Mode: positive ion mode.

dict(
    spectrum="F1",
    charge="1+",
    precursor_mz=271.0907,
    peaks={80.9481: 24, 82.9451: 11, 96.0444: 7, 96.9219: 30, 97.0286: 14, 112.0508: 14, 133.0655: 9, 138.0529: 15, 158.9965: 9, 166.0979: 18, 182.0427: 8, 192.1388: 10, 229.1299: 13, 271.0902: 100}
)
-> The ion is C9H16N2NaO6+. This ion alone may not settle the call. RT = 0.7 min

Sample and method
Organism: Rattus norvegicus
Acquired on: Q Exactive
Sex: female
Dataset: Nicotine Feeding Response Metabolomics
Tags: nicotine, untargetted metabolomics
Accession: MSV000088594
